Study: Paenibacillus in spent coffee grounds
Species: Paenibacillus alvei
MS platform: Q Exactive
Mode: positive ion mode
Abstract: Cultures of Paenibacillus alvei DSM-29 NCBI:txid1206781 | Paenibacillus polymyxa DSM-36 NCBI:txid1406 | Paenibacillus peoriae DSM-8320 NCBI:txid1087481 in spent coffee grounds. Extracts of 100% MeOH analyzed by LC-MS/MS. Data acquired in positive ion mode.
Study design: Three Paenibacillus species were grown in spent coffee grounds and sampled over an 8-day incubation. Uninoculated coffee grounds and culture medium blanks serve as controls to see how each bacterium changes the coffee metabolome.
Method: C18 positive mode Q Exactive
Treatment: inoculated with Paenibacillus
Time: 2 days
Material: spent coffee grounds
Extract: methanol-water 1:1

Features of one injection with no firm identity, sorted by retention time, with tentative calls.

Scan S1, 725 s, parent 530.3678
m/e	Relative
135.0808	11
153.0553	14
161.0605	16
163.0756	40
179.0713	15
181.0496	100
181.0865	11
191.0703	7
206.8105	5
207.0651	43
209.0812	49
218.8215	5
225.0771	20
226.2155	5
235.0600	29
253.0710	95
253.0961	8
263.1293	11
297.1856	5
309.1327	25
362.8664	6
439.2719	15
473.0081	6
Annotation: C28H52NO8+; most likely C28H48O8 as [M+NH4]+. No structure assigned.
Peak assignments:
253.0710 C12H13O6+
235.0600 C12H11O5+
209.0812 C11H13O4+
207.0651 C11H11O4+
191.0703 C11H11O3+
181.0865 C10H13O3+
181.0496 C9H9O4+
179.0713 C10H11O3+
163.0756 C10H11O2+
161.0605 C10H9O2+
153.0553 C8H9O3+
135.0808 C9H11O+

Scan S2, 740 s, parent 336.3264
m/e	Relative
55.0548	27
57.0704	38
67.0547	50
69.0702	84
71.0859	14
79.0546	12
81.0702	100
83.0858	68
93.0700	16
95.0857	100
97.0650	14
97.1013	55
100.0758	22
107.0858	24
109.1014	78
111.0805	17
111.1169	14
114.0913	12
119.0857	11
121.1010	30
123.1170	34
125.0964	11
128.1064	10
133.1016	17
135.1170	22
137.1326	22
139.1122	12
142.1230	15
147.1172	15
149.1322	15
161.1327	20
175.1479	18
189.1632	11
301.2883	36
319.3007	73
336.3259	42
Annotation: A weak lead: FA 22:2 amide, C22H41NO, [M+H]+.
Peak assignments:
336.3259 precursor
319.3007 C22H39O+ (NH3 lost)
301.2883 C22H37+ (H2O + NH3 lost)
175.1479 C13H19+ (C9H23NO lost)
161.1327 C12H17+ (C10H25NO lost)
149.1322 C11H17+ (C11H25NO lost)
147.1172 C11H15+ (C11H27NO lost)
142.1230 C8H16NO+ (C14H26 lost)
139.1122 C9H15O+ (C13H27N lost)
137.1326 C10H17+ (C12H25NO lost)
135.1170 C10H15+
133.1016 C10H13+
128.1064 C7H14NO+
125.0964 C8H13O+
123.1170 C9H15+
121.1010 C9H13+
119.0857 C9H11+
114.0913 C6H12NO+
111.1169 C8H15+
111.0805 C7H11O+
109.1014 C8H13+
107.0858 C8H11+
100.0758 C5H10NO+
97.1013 C7H13+
97.0650 C6H9O+
95.0857 C7H11+
93.0700 C7H9+
83.0858 C6H11+
81.0702 C6H9+
79.0546 C6H7+
71.0859 C5H11+
69.0702 C5H9+
67.0547 C5H7+
57.0704 C4H9+
55.0548 C4H7+

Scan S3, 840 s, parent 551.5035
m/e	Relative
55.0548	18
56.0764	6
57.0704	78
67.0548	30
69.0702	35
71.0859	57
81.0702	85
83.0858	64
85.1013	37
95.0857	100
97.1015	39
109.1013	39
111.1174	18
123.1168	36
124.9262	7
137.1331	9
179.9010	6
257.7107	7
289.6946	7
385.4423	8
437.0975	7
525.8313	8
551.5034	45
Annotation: Ion formula probably C35H67O4+. This spectrum alone may not be enough to confirm it.
Peak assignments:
551.5034 precursor
137.1331 C10H17+
123.1168 C9H15+
111.1174 C8H15+
109.1013 C8H13+
97.1015 C7H13+
95.0857 C7H11+
85.1013 C6H13+
83.0858 C6H11+
81.0702 C6H9+
71.0859 C5H11+
69.0702 C5H9+
67.0548 C5H7+
57.0704 C4H9+
55.0548 C4H7+

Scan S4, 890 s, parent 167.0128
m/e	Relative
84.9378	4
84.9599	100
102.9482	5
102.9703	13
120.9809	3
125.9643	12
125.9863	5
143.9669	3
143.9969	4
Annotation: Reads as inorganic or metal-containing ion.
